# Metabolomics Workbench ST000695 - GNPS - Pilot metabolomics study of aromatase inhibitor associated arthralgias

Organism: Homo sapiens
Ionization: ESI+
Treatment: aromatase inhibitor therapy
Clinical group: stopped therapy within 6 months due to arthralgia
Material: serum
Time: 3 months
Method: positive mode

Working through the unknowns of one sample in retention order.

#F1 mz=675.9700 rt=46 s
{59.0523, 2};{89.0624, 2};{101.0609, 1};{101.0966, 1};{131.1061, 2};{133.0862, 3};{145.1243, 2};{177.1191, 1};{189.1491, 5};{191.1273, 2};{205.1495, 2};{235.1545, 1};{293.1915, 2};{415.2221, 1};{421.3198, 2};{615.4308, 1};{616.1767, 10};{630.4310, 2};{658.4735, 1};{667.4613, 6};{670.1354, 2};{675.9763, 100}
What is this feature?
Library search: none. No confident formula. Small ions: 101.0609 C5H9O2+.

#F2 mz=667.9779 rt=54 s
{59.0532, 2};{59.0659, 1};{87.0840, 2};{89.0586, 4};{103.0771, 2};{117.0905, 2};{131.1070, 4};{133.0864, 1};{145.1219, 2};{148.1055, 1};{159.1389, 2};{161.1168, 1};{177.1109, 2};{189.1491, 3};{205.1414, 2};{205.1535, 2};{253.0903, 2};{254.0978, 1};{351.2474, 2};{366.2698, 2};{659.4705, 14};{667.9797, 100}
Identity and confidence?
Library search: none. No confident formula. Small ions: 159.1389 C9H19O2+.

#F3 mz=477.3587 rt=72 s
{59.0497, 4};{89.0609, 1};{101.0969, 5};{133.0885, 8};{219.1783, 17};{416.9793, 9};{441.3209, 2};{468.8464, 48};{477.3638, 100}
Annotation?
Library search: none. No confident formula. Small ions: 101.0969 C6H13O+, 59.0497 C3H7O+.

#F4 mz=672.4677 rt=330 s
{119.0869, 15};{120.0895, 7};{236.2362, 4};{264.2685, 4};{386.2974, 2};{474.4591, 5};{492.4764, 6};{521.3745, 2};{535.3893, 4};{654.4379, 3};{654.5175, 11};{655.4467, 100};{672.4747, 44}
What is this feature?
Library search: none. No confident formula. Losses from the precursor: NH3 to 655.4467. Small ions: 119.0869 C9H11+.

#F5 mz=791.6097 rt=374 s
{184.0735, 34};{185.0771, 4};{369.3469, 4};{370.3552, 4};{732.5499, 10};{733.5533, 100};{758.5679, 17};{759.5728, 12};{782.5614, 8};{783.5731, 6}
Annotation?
Tentative composition C46H84N2O6P+. Confidence 0.67.
Assigned peaks: 758.5679 = C46H79O6P+• | 733.5533 = C44H78O6P+ (loss of C2H6N2) | 184.0735 = C5H15NO4P+

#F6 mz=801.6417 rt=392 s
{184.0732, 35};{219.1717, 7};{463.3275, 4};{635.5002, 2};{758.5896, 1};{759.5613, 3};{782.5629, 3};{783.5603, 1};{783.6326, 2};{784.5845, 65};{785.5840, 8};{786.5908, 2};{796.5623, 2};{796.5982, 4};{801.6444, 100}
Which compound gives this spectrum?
Tentative composition C45H90N2O7P+.

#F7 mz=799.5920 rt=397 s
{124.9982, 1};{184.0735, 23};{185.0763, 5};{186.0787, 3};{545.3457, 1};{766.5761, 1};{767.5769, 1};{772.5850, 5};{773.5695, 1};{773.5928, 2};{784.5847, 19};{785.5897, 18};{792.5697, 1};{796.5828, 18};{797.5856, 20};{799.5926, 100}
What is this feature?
Tentative composition C44H84N2O8P+. This ion alone may not settle the call.

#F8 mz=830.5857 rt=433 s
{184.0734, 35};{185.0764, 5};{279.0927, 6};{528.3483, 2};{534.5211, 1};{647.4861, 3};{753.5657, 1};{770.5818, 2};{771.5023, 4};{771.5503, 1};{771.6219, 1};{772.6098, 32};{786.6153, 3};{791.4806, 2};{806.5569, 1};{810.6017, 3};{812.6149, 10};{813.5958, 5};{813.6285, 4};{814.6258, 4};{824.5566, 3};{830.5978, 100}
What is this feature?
Tentative composition C45H85NO10P+.

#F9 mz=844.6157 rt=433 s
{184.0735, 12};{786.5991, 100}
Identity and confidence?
A weak lead: PC O-40:5, C48H88NO7P, [M+Na]+. This ion alone may not settle the call. Confidence 0.70.
Assigned peaks: 786.5991 = C48H83O6P+•

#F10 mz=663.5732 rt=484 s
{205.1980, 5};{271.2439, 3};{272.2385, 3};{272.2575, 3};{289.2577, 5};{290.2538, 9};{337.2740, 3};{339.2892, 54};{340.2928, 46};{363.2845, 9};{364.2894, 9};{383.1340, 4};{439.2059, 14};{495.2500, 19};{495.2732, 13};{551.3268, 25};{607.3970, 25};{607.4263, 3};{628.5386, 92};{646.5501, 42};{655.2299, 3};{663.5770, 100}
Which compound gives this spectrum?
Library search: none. No confident formula. Losses from the precursor: NH3 to 646.5501, H2O + NH3 to 628.5386.

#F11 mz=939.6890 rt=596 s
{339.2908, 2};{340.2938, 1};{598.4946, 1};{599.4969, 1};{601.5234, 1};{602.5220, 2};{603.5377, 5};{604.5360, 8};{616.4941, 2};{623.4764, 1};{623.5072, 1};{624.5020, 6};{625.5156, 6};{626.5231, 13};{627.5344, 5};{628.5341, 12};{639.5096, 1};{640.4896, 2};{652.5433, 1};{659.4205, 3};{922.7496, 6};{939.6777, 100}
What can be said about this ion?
Tentative composition C59H96KO6+.
Assigned peaks: 939.6777 = precursor | 640.4896 = C44H64O3+• | 639.5096 = C40H72KO3+ | 628.5341 = C43H73K+• | 627.5344 = C41H71O4+ | 626.5231 = C43H71K+• | 624.5020 = C43H69K+• | 604.5360 = C41H73K+• | 603.5377 = C39H71O4+ | 602.5220 = C41H71K+• | 601.5234 = C39H69O4+ | 599.4969 = C41H68K+ | 339.2908 = C21H39O3+

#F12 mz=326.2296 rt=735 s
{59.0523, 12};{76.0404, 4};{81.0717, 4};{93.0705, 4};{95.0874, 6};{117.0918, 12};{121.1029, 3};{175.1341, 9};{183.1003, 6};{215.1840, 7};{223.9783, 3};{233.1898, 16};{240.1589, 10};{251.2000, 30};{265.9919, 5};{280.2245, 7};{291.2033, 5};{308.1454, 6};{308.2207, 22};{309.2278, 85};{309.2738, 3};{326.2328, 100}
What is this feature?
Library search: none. Tentative formulas, best first: C16H33NNaO4+ (67% of fragment height). Losses from the precursor: H2O to 308.2207, C2H5NO2 to 251.2000. Small ions: 117.0918 C6H13O2+, 93.0705 C7H9+, 76.0404 C2H6NO2+.

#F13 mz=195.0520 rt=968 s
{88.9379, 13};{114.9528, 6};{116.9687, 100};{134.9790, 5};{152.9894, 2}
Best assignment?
Likely inorganic or metal-containing ion. Confidence 0.80.

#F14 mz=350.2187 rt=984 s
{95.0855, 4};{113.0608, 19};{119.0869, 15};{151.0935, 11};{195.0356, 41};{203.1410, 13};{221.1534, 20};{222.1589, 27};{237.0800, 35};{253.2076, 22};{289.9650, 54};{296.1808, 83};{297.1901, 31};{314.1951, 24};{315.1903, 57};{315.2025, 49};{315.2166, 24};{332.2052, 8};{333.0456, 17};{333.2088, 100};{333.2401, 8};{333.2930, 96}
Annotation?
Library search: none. No confident formula. Small ions: 119.0869 C9H11+, 113.0608 C6H9O2+.
